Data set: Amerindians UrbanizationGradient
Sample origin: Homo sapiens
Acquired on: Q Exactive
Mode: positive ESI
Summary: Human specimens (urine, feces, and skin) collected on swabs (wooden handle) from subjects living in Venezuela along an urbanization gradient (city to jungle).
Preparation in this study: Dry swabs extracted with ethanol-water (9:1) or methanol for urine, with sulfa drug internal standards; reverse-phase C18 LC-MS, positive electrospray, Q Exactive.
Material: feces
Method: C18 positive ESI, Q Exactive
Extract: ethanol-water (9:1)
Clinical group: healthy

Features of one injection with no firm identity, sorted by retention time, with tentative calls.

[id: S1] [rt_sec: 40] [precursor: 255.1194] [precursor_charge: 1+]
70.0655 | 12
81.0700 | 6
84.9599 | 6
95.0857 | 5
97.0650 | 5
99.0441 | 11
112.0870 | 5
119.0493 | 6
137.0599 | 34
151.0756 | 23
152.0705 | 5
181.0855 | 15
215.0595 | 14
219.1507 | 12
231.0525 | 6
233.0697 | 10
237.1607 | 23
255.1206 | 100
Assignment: Small ions: 112.0870 C5H10N3+, 99.0441 C5H7O2+, 97.0650 C6H9O+, 95.0857 C7H11+, 81.0700 C6H9+. Formula: undetermined. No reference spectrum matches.

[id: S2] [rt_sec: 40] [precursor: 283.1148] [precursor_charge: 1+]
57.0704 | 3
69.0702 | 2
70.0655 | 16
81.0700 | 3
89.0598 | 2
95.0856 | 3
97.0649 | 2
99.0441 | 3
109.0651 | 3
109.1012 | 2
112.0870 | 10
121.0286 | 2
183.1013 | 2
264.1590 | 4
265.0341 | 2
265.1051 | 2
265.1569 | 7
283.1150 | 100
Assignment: Precursor loses H2O to 265.1051. Small ions: 112.0870 C5H10N3+, 109.1012 C8H13+, 109.0651 C7H9O+, 99.0441 C5H7O2+, 97.0649 C6H9O+, 95.0856 C7H11+, 89.0598 C4H9O2+, 81.0700 C6H9+, 70.0655 C4H8N+, 69.0702 C5H9+, 57.0704 C4H9+. Often a marker: 70.0655 (proline immonium); isomers are possible. Formula: undetermined. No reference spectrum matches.

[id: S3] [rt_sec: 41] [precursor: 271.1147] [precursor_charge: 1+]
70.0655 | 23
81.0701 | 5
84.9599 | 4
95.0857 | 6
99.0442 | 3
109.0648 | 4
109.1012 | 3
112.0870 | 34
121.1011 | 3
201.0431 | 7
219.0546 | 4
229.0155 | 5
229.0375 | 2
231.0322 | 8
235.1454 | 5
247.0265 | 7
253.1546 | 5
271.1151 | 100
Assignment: Ranked ion formulas (unconfirmed): C9H15N6O4+ (score 0.52, explains 51%). The first would be C9H14N6O4 as [M+H]+. Under C9H15N6O4+: fragment formulas: 112.0870 C5H10N3+, 99.0442 C5H7O2+, 70.0655 C4H8N+. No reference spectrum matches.

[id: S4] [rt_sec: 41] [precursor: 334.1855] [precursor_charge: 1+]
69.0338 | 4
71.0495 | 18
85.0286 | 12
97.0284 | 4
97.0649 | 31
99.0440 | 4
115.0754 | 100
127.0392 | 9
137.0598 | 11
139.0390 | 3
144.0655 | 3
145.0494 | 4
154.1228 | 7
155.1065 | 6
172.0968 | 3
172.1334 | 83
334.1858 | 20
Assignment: Tentative composition C15H28NO7+. Estimated probability 0.65.
Peak assignments: 71.0495 C4H7O+; 85.0286 C4H5O2+; 97.0284 C5H5O2+; 97.0649 C6H9O+; 115.0754 C6H11O2+; 127.0392 C6H7O3+; 137.0598 C8H9O2+ (loss of C7H19NO5); 145.0494 C6H9O4+ (loss of C9H19NO3); 154.1228 C9H16NO+ (loss of C6H12O6); 155.1065 C9H15O2+ (loss of C6H13NO5); 172.1334 C9H18NO2+ (loss of C6H10O5); 334.1858 precursor

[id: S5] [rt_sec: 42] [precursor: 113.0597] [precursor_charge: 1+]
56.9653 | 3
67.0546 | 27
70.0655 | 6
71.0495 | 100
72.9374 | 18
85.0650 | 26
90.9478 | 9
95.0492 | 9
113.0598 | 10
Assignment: Ion C6H9O2+, likely [M+H]+ of C6H8O2; structure open. Estimated probability 0.73.
Peak assignments: 67.0546 C5H7+ (loss of CH2O2); 71.0495 C4H7O+ (loss of C2H2O); 85.0650 C5H9O+ (loss of CO); 95.0492 C6H7O+ (loss of H2O); 113.0598 precursor

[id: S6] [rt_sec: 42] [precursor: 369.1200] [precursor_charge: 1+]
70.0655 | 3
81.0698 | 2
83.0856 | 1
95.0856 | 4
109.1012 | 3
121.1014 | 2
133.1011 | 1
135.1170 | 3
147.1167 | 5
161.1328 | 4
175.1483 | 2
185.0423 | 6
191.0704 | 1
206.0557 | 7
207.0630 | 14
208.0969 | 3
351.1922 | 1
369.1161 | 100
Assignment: Small ions: 161.1328 C12H17+, 147.1167 C11H15+, 135.1170 C10H15+, 109.1012 C8H13+, 95.0856 C7H11+, 83.0856 C6H11+, 81.0698 C6H9+, 70.0655 C4H8N+. Often a marker: 70.0655 (proline immonium); isomers are possible. Formula: undetermined. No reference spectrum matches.

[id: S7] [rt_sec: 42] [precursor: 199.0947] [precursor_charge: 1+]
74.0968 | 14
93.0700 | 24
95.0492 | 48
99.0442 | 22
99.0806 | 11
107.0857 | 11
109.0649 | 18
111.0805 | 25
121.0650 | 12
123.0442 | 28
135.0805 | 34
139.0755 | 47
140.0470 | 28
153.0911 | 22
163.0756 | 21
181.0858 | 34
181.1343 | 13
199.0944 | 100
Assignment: Small ions: 123.0442 C7H7O2+, 121.0650 C8H9O+, 111.0805 C7H11O+, 109.0649 C7H9O+, 107.0857 C8H11+, 99.0806 C6H11O+, 99.0442 C5H7O2+, 95.0492 C6H7O+, 93.0700 C7H9+. Formula: undetermined. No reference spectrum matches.

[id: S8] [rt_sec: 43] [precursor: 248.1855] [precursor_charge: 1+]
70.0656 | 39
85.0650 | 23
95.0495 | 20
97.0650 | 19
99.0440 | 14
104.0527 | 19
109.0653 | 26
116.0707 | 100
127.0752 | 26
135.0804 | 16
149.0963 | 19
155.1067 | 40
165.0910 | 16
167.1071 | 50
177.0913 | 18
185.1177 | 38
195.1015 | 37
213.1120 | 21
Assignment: Tentative composition C12H26NO4+. A better scan would help confirm this. Estimated probability 0.76.
Peak assignments: 70.0656 C4H8N+ (loss of C8H18O4); 85.0650 C5H9O+ (loss of C7H17NO3); 95.0495 C6H7O+ (loss of C6H19NO3); 97.0650 C6H9O+ (loss of C6H17NO3); 99.0440 C5H7O2+ (loss of C7H19NO2); 109.0653 C7H9O+ (loss of C5H17NO3); 116.0707 C5H10NO2+ (loss of C7H16O2); 127.0752 C7H11O2+ (loss of C5H15NO2); 135.0804 C9H11O+ (loss of C3H15NO3); 149.0963 C10H13O+ (loss of C2H13NO3); 155.1067 C9H15O2+ (loss of C3H11NO2); 167.1071 C10H15O2+ (loss of C2H11NO2); 185.1177 C10H17O3+ (loss of C2H9NO)

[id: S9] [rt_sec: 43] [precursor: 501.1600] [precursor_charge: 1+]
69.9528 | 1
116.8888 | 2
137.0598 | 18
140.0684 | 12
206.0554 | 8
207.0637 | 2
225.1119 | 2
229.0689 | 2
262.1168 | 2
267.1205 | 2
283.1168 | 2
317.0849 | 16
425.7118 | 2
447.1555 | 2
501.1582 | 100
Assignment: Tentatively Kelampayoside A, COc1cc(OC2OC(COC3OCC(O)(CO)C3O)C(O)C(O)C2O)cc(OC)c1OC or a related isomer (C20H30O13, [M+Na]+). Estimated probability 0.60.
Candidates for C20H30O13 [M+Na]+, with the chance of each: Kelampayoside A, COc1cc(OC2OC(COC3OCC(O)(CO)C3O)C(O)C(O)C2O)cc(OC)c1OC 0.13; COc1cc(OC2OC(COC3OCC(O)C(O)C3O)C(O)C(O)C2O)cc(OC)c1OC 0.04; something else 0.83
Peak assignments: 137.0598 C8H9O2+; 206.0554 C9H11NaO4+•; 207.0637 C9H12NaO4+; 225.1119 C12H17O4+; 229.0689 C8H14NaO6+; 267.1205 C12H20NaO5+; 317.0849 C11H18NaO9+ (loss of C9H12O4); 501.1582 precursor

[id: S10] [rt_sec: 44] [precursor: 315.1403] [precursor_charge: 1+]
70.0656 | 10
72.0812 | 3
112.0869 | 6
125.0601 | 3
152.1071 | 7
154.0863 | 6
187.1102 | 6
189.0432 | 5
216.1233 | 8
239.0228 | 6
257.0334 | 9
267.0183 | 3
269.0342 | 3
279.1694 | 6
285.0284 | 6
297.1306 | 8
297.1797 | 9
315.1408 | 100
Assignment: Precursor loses H2O to 297.1306. Small ions: 125.0601 C7H9O2+, 112.0869 C5H10N3+, 72.0812 C4H10N+, 70.0656 C4H8N+. Often a marker: 70.0656 (proline immonium); isomers are possible. Formula: undetermined. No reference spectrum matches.

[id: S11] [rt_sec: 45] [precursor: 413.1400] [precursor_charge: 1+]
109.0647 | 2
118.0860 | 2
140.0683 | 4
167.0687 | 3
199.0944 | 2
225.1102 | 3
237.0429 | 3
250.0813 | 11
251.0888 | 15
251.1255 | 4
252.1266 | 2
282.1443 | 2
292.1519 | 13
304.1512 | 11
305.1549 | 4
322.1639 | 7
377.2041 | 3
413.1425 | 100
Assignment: Precursor loses C6H10O5 to 251.0888. Small ions: 118.0860 C5H12NO2+. Formula: undetermined. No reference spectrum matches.

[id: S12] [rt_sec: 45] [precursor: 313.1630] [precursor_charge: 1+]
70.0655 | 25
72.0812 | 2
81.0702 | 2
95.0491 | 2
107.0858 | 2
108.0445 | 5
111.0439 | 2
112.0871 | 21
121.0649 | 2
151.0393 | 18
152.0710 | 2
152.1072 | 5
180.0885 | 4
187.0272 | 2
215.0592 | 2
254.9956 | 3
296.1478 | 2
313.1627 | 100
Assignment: Small ions: 152.1072 C9H14NO+, 152.0710 C8H10NO2+, 121.0649 C8H9O+, 112.0871 C5H10N3+, 108.0445 C6H6NO+, 107.0858 C8H11+, 81.0702 C6H9+, 72.0812 C4H10N+, 70.0655 C4H8N+. Often a marker: 70.0655 (proline immonium); isomers are possible. Formula: undetermined. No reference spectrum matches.

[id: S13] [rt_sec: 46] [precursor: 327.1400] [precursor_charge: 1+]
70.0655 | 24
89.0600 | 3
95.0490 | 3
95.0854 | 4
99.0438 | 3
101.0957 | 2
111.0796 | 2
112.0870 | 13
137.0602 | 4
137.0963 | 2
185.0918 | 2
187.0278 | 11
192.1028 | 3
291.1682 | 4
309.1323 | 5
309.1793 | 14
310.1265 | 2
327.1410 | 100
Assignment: Small ions: 137.0963 C9H13O+, 112.0870 C5H10N3+, 95.0854 C7H11+, 89.0600 C4H9O2+, 70.0655 C4H8N+. Often a marker: 70.0655 (proline immonium); isomers are possible. Formula: undetermined. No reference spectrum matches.

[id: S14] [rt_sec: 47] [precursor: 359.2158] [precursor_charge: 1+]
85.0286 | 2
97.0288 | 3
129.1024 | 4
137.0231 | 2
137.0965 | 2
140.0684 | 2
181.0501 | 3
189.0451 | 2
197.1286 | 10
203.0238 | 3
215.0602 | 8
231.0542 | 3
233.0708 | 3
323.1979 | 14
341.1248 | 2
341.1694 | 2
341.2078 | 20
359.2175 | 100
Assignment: Small ions: 137.0965 C9H13O+, 129.1024 C6H13N2O+, 97.0288 C5H5O2+, 85.0286 C4H5O2+. Formula: undetermined. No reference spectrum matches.

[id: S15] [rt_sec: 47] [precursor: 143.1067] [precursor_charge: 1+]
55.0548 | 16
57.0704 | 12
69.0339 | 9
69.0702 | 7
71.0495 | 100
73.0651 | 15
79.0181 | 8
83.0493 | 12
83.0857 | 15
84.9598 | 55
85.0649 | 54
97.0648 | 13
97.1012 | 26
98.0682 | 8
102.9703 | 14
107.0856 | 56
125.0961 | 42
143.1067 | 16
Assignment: Ion C8H15O2+, likely [M+H]+ of C8H14O2; structure open. Estimated probability 0.88.
Peak assignments: 55.0548 C4H7+ (loss of C4H8O2); 57.0704 C4H9+ (loss of C4H6O2); 69.0339 C4H5O+ (loss of C4H10O); 69.0702 C5H9+ (loss of C3H6O2); 71.0495 C4H7O+ (loss of C4H8O); 73.0651 C4H9O+ (loss of C4H6O); 83.0493 C5H7O+ (loss of C3H8O); 83.0857 C6H11+ (loss of C2H4O2); 85.0649 C5H9O+ (loss of C3H6O); 97.0648 C6H9O+ (loss of C2H6O); 97.1012 C7H13+ (loss of CH2O2); 107.0856 C8H11+ (loss of 2 H2O); 143.1067 precursor

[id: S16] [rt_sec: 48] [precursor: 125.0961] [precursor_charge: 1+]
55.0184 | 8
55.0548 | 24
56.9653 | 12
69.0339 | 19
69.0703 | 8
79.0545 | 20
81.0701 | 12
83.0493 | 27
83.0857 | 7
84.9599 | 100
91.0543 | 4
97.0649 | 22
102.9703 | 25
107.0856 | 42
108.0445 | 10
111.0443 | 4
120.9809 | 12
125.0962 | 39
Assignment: Tentative composition C8H13O+. May be an in-source fragment. Estimated probability 0.89.
Peak assignments: 55.0184 C3H3O+ (loss of C5H10); 55.0548 C4H7+ (loss of C4H6O); 69.0339 C4H5O+ (loss of C4H8); 69.0703 C5H9+ (loss of C3H4O); 79.0545 C6H7+ (loss of C2H6O); 81.0701 C6H9+ (loss of C2H4O); 83.0493 C5H7O+ (loss of C3H6); 83.0857 C6H11+ (loss of C2H2O); 91.0543 C7H7+ (loss of CH6O); 97.0649 C6H9O+ (loss of C2H4); 107.0856 C8H11+ (loss of H2O)

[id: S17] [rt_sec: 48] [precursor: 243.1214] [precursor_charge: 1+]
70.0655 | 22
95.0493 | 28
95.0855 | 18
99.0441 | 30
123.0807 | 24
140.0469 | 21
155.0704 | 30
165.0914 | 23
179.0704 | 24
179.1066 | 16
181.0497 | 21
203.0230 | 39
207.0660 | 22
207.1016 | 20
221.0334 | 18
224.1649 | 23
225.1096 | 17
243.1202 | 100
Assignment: Precursor loses 2 H2O to 207.1016, CH2O2 + H2O to 179.1066. Small ions: 155.0704 C8H11O3+, 99.0441 C5H7O2+, 95.0855 C7H11+, 95.0493 C6H7O+, 70.0655 C4H8N+. Often a marker: 70.0655 (proline immonium); isomers are possible. Formula: undetermined. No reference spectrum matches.

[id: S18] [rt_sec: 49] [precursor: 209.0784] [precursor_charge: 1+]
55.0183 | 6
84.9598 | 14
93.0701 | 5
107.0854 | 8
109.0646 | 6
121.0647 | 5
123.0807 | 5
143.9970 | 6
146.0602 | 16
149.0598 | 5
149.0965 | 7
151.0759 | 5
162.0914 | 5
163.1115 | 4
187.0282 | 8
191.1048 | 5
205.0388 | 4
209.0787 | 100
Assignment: Ion formula C9H14NaO4+; adduct and structure open. This ion alone may not settle the call.

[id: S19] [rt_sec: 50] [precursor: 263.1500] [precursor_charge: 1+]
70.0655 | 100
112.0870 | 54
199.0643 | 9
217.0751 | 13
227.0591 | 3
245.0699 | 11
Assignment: Small ions: 112.0870 C5H10N3+, 70.0655 C4H8N+. Often a marker: 70.0655 (proline immonium); isomers are possible. Ranked ion formulas (unconfirmed): C13H19N4O2+ (score 0.10, explains 53%). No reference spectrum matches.

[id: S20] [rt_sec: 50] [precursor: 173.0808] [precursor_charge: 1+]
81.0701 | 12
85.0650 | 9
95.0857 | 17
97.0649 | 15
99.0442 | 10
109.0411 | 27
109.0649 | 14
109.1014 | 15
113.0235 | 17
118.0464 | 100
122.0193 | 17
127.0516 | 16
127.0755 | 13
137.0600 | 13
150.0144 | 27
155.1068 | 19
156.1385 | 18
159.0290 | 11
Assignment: Ion formula C8H13O4+; adduct and structure open. A better scan would help confirm this. Some main peaks are unassigned, so the spectrum may be mixed.

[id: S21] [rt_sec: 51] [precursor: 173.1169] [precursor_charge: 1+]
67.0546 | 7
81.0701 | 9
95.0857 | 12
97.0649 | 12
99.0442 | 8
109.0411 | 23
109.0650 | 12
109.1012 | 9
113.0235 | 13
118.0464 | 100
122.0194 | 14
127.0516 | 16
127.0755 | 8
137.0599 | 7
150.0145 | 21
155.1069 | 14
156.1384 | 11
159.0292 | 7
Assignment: Ion C9H17O3+, likely [M+H]+ of C9H16O3; structure open. Some main peaks are unassigned, so the spectrum may be mixed.

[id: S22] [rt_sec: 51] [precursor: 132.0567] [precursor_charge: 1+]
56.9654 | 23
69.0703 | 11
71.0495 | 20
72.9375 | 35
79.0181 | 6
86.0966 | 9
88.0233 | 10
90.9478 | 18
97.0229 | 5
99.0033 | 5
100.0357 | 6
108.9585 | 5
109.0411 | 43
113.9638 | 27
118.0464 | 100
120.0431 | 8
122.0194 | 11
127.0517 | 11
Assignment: Small ions: 79.0181 C5H3O+, 71.0495 C4H7O+, 69.0703 C5H9+. Formula: undetermined. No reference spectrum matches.

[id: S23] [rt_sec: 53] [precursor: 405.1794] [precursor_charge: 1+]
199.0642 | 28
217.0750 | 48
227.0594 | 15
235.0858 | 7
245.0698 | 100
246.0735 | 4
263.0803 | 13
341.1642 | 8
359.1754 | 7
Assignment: Ranked ion formulas (unconfirmed): C16H29N4O6S+ (score 0.12, explains 100%). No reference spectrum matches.

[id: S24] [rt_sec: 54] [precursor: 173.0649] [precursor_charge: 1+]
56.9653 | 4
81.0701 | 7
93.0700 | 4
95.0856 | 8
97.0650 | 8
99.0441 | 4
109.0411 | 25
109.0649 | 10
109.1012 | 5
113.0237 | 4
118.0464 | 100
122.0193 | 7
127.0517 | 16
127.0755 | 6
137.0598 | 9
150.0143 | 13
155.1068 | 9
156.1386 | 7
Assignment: Small ions: 127.0755 C7H11O2+, 109.1012 C8H13+, 109.0649 C7H9O+, 97.0650 C6H9O+, 95.0856 C7H11+, 81.0701 C6H9+. Formula: undetermined. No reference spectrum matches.

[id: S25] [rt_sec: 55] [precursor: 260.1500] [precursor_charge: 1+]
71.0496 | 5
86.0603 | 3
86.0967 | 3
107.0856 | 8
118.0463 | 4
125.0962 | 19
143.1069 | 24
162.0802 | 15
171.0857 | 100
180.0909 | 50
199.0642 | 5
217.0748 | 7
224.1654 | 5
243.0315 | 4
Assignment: Tentative composition C12H22NO5+. A better scan would help confirm this. Some main peaks are unassigned, so the spectrum may be mixed.
